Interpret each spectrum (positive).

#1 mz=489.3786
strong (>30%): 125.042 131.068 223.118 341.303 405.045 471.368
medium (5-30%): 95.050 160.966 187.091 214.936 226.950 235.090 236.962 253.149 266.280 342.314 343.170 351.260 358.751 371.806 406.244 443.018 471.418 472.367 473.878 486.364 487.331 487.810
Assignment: Tentative composition C27H53O7+. Much of the strong signal is not assigned to this ion. Elutes at 8.1 min.

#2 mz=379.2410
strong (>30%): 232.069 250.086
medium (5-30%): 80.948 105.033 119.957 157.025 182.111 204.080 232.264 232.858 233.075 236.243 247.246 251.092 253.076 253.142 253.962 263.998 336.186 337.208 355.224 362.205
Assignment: Octocrylene, CCCCC(CC)COC(=O)C(C#N)=C(c1ccccc1)c1ccccc1 or a close isomer (C24H27NO2, [M+NH4]+). Much of the strong signal is not assigned to this ion. Elutes at 8.1 min.

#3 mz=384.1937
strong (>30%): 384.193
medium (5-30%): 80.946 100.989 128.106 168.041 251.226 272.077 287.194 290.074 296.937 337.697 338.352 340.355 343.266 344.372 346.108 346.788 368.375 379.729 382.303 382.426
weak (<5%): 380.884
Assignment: Tentative composition C24H27NNaO2+. Another ion of the same compound would help confirm this. Elutes at 8.1 min.

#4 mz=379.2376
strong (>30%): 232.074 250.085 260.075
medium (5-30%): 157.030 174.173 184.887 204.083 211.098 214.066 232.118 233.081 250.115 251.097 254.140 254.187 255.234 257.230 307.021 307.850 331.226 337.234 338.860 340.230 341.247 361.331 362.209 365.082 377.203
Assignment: Tentatively Octocrylene, CCCCC(CC)COC(=O)C(C#N)=C(c1ccccc1)c1ccccc1 (C24H27NO2, [M+NH4]+). Much of the strong signal is not assigned to this ion. Elutes at 8.1 min.

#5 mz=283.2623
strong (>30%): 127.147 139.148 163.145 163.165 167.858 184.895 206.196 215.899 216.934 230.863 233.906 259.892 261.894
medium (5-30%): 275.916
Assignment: Ion formula C18H35O2+; adduct and structure open. This scan alone may not settle the call. Much of the strong signal is not assigned to this ion. Elutes at 8.1 min.

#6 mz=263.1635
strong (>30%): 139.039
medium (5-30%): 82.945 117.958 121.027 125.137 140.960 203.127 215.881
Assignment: Tentative composition C16H23O3+. This scan alone may not settle the call. Elutes at 8.3 min.
Peak assignments: 139.039: C7H7O3+ | 121.027: C7H5O2+

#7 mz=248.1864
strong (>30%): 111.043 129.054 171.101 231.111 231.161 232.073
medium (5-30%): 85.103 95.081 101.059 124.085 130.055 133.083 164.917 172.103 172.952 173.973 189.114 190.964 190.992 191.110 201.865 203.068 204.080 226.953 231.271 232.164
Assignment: Ion formula C12H26NO4+; adduct and structure open. Much of the strong signal is not assigned to this ion. Elutes at 8.3 min.

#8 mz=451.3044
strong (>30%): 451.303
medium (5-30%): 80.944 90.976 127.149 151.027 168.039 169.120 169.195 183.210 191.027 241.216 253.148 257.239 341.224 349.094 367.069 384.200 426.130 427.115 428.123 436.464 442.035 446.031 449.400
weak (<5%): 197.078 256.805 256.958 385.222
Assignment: Low-mass fragments fit 169.195 C12H25+, 168.039 C6H6N3O3+, 127.149 C9H19+. Elutes at 8.3 min.

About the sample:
Source given for the study: Homo sapiens
Instrument: maXis
Run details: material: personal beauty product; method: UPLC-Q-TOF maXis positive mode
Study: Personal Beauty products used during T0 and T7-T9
